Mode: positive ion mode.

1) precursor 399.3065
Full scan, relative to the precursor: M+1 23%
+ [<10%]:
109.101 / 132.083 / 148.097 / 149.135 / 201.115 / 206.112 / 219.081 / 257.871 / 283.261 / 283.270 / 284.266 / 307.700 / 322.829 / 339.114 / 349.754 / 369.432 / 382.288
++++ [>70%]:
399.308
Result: By mass alone: 148.097 C6H14NO3+. Retention 9.7 min. CE 15.

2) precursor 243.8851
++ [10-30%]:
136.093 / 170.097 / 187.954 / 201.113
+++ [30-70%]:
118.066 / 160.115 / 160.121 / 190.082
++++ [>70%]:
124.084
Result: Not annotated. The spectrum may be mixed. Retention 8.3 min. CE 15.

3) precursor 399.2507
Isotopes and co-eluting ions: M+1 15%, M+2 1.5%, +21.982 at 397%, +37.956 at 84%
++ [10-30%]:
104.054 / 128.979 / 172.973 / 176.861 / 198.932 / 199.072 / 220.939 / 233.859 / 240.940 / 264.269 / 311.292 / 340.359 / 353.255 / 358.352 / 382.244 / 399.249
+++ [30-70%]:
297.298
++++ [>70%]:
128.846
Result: Ion formula probably C18H40O7P+. Some main peaks are unassigned, so the spectrum may be mixed. Retention 8.8 min. CE 15.

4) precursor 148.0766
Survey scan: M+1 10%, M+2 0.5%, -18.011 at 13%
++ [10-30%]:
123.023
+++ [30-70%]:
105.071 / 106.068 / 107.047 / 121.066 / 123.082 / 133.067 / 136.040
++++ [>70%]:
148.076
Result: Composition C9H10NO+; not identified further. This scan alone may not settle the call. Some main peaks are unassigned, so the spectrum may be mixed. Retention 2.9 min. CE 15.

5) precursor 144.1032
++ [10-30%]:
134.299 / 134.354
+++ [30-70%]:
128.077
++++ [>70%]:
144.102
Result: Ion formula probably C7H14NO2+. This scan alone may not settle the call. The spectrum may be mixed. Retention 8.1 min. CE 15.

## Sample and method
MS platform: Waters SYNAPT G2-S
